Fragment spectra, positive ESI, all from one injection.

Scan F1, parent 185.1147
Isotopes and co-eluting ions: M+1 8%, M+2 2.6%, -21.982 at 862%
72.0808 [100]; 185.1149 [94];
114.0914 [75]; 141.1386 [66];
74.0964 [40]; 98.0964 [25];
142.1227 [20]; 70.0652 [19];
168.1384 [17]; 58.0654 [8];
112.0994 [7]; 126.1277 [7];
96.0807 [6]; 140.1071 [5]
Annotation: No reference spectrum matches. No confident formula. Small ions: 114.0914 C6H12NO+, 74.0964 C4H12N+. RT 124 s.

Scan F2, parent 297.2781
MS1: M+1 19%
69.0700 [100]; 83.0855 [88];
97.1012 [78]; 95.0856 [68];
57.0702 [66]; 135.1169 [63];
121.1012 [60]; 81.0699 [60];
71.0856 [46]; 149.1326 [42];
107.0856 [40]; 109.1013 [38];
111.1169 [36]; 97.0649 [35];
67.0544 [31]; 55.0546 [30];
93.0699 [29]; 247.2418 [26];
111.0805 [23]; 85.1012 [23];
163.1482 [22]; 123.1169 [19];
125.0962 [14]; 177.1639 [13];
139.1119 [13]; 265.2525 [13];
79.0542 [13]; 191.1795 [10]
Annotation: Tentatively the lipid FA 18:1 methyl ester (C19H36O2, [M+H]+). (p = 0.65). RT 188 s.
Peaks: m/z 55.0546 C4H7+; m/z 57.0702 C4H9+; m/z 67.0544 C5H7+; m/z 69.0700 C5H9+; m/z 71.0856 C5H11+; m/z 79.0542 C6H7+; m/z 81.0699 C6H9+; m/z 83.0855 C6H11+; m/z 85.1012 C6H13+; m/z 93.0699 C7H9+; m/z 95.0856 C7H11+; m/z 97.0649 C6H9O+; m/z 97.1012 C7H13+; m/z 107.0856 C8H11+; m/z 109.1013 C8H13+; m/z 111.0805 C7H11O+; m/z 111.1169 C8H15+; m/z 121.1012 C9H13+; m/z 123.1169 C9H15+; m/z 125.0962 C8H13O+; m/z 135.1169 C10H15+; m/z 139.1119 C9H15O+; m/z 149.1326 C11H17+; m/z 163.1482 C12H19+; m/z 247.2418 C18H31+ (CH6O2 lost); m/z 265.2525 C18H33O+ (CH4O lost)

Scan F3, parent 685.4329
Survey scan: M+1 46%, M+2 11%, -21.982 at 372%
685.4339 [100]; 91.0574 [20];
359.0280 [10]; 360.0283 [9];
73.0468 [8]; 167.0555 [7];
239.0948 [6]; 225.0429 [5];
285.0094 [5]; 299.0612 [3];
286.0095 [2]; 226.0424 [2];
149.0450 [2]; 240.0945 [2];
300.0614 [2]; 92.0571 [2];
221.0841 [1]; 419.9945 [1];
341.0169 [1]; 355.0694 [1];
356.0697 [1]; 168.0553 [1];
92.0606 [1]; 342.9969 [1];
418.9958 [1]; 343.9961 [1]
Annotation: Composition C42H63NaO4P+; not identified further. This ion alone may not settle the call. RT 216 s.

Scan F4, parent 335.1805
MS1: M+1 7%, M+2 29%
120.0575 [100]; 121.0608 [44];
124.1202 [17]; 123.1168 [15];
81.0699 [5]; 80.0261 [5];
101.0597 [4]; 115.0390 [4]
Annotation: Ion C16H29ClNO4+, likely [M+H]+ of C16H28ClNO4; structure open. The selected precursor is its M+1 isotope peak. (p = 0.71). RT 225 s.

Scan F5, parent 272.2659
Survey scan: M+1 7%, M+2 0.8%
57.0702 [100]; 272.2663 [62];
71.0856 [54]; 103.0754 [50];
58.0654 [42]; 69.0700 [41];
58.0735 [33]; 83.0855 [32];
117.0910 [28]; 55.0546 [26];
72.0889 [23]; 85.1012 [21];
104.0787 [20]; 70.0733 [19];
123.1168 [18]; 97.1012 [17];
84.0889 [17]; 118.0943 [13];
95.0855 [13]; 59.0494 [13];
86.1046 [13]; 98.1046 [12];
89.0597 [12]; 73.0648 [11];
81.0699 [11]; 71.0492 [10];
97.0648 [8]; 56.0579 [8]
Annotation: Ion C17H35O2+, likely [M+H]+ of C17H34O2; structure open. Class: Fatty Acyls. The selected precursor is its M+1 isotope peak. (p = 0.92). RT 232 s.

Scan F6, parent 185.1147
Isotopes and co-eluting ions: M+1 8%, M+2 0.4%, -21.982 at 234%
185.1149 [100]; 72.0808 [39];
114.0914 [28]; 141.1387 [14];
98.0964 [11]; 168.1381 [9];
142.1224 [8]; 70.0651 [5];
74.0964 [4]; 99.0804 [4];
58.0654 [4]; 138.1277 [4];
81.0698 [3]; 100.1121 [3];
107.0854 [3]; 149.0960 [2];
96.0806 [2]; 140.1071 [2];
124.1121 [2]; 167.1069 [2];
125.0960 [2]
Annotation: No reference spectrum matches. No confident formula. Small ions: 114.0914 C6H12NO+, 74.0964 C4H12N+. RT 238 s.

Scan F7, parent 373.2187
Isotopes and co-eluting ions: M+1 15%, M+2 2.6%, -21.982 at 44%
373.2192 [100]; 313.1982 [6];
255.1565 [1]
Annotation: Tentative composition C17H34NaO7+. (p = 0.76). RT 242 s.
Peaks: m/z 255.1565 C12H24NaO4+; m/z 313.1982 C15H30NaO5+ (C2H4O2 lost); m/z 373.2192 precursor

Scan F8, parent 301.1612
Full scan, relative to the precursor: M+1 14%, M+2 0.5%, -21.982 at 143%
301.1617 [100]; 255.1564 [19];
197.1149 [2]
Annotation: Ion C13H26NaO6+, likely [M+Na]+ of C13H26O6; structure open. This ion alone may not settle the call. (p = 0.77). RT 245 s.
Peaks: m/z 197.1149 C9H18NaO3+; m/z 255.1564 C12H24NaO4+ (CH2O2 lost); m/z 301.1617 precursor

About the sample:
Organism: Mus musculus
Acquired on: Thermo Exactive Plus Orbitrap
Method: HILIC, positive mode
Time: 9 h
Genotype: wild type
Treatment: medium control (no LPS, complete medium)
Material: bone marrow-derived macrophages
Sample: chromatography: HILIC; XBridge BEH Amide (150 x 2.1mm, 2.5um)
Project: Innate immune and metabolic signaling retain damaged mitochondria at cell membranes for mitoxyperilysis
